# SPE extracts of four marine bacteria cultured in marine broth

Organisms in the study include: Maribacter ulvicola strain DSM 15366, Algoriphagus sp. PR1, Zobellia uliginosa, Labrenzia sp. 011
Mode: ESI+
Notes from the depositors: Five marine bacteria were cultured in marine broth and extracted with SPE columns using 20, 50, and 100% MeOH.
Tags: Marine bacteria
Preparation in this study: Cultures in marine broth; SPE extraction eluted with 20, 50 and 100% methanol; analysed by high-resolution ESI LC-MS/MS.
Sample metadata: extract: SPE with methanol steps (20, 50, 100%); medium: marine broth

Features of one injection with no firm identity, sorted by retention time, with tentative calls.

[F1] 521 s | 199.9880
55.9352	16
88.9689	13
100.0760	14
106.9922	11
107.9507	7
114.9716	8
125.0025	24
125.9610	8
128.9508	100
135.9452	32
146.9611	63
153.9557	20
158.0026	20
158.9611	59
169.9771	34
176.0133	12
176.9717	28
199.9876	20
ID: Reads as iron adduct ion (FeC5H8N2O3+). Confidence 0.93.

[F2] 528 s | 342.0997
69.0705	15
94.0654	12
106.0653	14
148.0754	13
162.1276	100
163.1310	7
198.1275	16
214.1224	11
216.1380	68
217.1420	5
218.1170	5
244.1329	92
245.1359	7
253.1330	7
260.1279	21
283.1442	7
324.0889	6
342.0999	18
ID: Best ion formula, uncertain: C15H20NO6S+. Confidence 0.81.
Assigned peaks: 342.0999 C15H20NO6S+ (precursor); 324.0889 C15H18NO5S+ (loss of H2O); 260.1279 C15H18NO3+ (loss of H2O3S); 244.1329 C15H18NO2+ (loss of H2O4S); 218.1170 C13H16NO2+; 216.1380 C14H18NO+; 214.1224 C14H16NO+; 198.1275 C14H16N+; 162.1276 C11H16N+; 148.0754 C9H10NO+; 106.0653 C7H8N+; 94.0654 C6H8N+; 69.0705 C5H9+

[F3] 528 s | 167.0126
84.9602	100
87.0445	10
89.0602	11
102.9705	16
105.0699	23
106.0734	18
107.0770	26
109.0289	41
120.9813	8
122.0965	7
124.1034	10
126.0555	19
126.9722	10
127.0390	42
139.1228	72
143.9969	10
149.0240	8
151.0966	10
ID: Fragments with one fitting formula: 87.0445 C4H7O2+.

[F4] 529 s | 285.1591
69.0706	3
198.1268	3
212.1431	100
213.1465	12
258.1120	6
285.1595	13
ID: Ion C17H21N2O2+, likely [M+H]+ of C17H20N2O2; structure open. Confidence 0.73.
Chance of each structure for C17H20N2O2 [M+H]+: Penipaline A, CC(C)=CCc1cccc2c3c([nH]c12)CNC(C(=O)O)C3, p=20%; CC1Cc2cccc3c4c(n(c23)C1)CCN(C(=O)O)CC4, p=7%; not listed, p=73%
Assigned peaks: 285.1595 C17H21N2O2+ (precursor); 212.1431 C15H18N+ (loss of C2H3NO2)

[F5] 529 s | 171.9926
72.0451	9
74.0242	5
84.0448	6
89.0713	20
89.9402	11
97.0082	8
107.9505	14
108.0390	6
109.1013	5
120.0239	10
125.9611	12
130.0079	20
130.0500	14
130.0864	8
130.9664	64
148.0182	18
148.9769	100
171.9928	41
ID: Reads as iron adduct ion (FeC4H8N2O2+). Confidence 0.96.

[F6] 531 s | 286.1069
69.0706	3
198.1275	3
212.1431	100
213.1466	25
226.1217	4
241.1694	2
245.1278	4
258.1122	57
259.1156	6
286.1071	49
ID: Best ion formula, uncertain: C16H16NO4+. A better scan would help confirm this.

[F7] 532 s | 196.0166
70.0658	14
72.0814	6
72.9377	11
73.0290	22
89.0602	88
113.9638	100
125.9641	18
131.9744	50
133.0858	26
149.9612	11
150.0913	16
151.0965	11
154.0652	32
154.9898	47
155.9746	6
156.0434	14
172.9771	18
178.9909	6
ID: Reads as iron adduct ion (FeC6H10N3O+). Confidence 0.94.

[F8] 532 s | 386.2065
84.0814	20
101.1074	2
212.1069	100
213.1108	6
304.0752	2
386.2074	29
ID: Ion C21H28N3O4+, likely [M+H]+ of C21H27N3O4; structure open. Confidence 0.79.
Assigned peaks: 386.2074 C21H28N3O4+ (precursor); 212.1069 C14H14NO+; 84.0814 C5H10N+

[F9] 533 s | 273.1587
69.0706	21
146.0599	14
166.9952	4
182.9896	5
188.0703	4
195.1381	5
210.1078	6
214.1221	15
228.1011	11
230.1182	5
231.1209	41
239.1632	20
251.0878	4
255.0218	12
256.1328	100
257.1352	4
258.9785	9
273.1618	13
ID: Losses from the precursor: NH3 to 256.1328, C2H7N to 228.1011. Fragments with one fitting formula: 69.0706 C5H9+.

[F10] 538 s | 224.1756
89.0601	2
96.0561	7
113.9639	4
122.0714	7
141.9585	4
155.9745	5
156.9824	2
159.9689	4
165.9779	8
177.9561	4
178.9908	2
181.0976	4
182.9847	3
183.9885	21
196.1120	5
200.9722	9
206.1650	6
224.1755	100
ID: Losses from the precursor: H2O to 206.1650.

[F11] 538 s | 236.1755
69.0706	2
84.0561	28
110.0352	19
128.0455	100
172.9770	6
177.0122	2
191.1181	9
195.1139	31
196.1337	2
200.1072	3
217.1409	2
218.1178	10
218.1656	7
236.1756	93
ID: Best ion formula, uncertain: C13H22N3O+. Much of the strong signal is not assigned to this ion.

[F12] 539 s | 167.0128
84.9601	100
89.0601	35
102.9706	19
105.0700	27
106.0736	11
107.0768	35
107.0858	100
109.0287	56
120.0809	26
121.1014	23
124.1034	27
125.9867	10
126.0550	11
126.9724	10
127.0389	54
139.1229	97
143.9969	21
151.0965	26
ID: Unassigned.

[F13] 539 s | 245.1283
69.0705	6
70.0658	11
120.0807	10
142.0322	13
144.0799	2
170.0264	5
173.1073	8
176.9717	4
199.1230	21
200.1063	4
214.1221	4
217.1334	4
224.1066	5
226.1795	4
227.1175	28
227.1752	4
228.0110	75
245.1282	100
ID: Composition C14H17N2O2+; not identified further.

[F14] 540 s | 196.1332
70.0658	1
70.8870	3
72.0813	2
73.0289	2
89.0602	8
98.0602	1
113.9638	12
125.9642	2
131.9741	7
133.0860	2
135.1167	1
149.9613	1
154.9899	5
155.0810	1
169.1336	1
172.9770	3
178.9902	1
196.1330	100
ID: Best ion formula, uncertain: C11H18NO2+.

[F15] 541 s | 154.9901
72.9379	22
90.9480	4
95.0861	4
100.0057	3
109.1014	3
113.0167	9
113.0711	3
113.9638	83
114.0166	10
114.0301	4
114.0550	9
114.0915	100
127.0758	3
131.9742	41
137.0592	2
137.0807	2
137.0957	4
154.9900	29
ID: Reads as iron adduct ion (FeC4H7N2O+). Confidence 0.96.

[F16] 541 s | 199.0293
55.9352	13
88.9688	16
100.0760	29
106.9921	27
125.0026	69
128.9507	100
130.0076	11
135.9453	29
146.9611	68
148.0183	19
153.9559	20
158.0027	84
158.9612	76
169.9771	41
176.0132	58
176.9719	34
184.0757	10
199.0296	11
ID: Likely inorganic or metal-containing ion. Confidence 0.80.

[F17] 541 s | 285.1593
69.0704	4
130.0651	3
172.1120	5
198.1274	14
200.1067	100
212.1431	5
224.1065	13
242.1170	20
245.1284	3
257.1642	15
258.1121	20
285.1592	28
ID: Ion C17H21N2O2+, likely [M+H]+ of C17H20N2O2; structure open. Confidence 0.87.
Assigned peaks: 285.1592 C17H21N2O2+ (precursor); 257.1642 C16H21N2O+ (loss of CO); 242.1170 C15H16NO2+ (loss of C2H5N); 224.1065 C15H14NO+ (loss of C2H7NO); 212.1431 C15H18N+ (loss of C2H3NO2); 200.1067 C13H14NO+ (loss of C4H7NO); 198.1274 C14H16N+ (loss of C3H5NO2); 172.1120 C12H14N+

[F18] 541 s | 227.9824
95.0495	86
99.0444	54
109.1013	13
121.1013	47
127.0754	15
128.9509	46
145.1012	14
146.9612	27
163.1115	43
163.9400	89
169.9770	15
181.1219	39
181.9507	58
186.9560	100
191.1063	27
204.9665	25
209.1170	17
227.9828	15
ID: Likely inorganic or metal-containing ion. A better scan would help confirm this. Confidence 0.78.

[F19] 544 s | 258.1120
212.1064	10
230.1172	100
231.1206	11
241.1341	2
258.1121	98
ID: Ion C15H16NO3+, likely [M+H]+ of C15H15NO3; structure open. Confidence 0.73.
Chance of each structure for C15H15NO3 [M+H]+: 3-(3-formyl-2,5-dimethylpyrrol-1-yl)-4-methylbenzoic acid, Cc1ccc(C(=O)O)cc1-n1c(C)cc(C=O)c1C, p=12%; not listed, p=88%
Assigned peaks: 258.1121 C15H16NO3+ (precursor); 230.1172 C14H16NO2+ (loss of CO); 212.1064 C14H14NO+ (loss of CH2O2)

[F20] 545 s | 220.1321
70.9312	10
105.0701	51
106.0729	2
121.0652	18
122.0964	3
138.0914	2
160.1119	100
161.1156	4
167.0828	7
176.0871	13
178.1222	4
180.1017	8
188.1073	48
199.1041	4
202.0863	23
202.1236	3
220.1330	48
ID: Best ion formula, uncertain: C13H18NO2+. The call may need more than this one scan. Confidence 0.62.
Assigned peaks: 220.1330 C13H18NO2+ (precursor); 188.1073 C12H14NO+ (loss of CH4O); 180.1017 C10H14NO2+ (loss of C3H4); 160.1119 C11H14N+ (loss of C2H4O2); 121.0652 C8H9O+ (loss of C5H9NO); 105.0701 C8H9+

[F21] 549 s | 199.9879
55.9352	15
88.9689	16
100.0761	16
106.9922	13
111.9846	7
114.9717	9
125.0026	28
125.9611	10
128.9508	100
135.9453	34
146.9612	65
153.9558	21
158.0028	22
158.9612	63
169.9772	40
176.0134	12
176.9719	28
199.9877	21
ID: Reads as iron adduct ion (FeC5H8N2O3+). Confidence 0.93.

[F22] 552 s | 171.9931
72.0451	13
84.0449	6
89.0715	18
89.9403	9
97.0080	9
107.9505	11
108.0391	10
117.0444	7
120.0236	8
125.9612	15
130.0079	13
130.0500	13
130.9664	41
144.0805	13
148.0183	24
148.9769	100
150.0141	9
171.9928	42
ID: Reads as iron adduct ion (FeC4H8N2O2+). Confidence 0.96.

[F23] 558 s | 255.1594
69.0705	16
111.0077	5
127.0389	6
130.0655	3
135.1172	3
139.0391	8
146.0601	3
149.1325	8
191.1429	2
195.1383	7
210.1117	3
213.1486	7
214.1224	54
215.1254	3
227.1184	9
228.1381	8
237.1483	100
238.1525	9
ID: Best ion formula, uncertain: C14H23O4+. Confidence 0.63.
Assigned peaks: 237.1483 C14H21O3+ (loss of H2O); 213.1486 C12H21O3+ (loss of C2H2O); 195.1383 C12H19O2+ (loss of C2H4O2); 149.1325 C11H17+; 139.0391 C7H7O3+; 127.0389 C6H7O3+; 111.0077 C5H3O3+; 69.0705 C5H9+

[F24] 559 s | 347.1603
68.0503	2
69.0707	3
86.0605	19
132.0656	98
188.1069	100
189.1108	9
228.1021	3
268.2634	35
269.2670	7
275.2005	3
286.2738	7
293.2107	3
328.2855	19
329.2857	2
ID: Ion C18H23N2O5+, likely [M+H]+ of C18H22N2O5; structure open. Confidence 0.72.
Assigned peaks: 188.1069 C12H14NO+; 132.0656 C5H10NO3+; 86.0605 C4H8NO+

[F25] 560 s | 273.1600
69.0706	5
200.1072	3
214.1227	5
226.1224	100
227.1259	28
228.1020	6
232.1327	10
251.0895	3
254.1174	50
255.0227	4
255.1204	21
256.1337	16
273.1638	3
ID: Ion C16H21N2O2+, likely [M+H]+ of C16H20N2O2; structure open. Confidence 0.81.
Assigned peaks: 256.1337 C16H18NO2+ (loss of NH3); 232.1327 C14H18NO2+ (loss of C2H3N); 228.1020 C14H14NO2+ (loss of C2H7N); 226.1224 C15H16NO+ (loss of CH5NO); 214.1227 C14H16NO+ (loss of C2H5NO); 69.0706 C5H9+
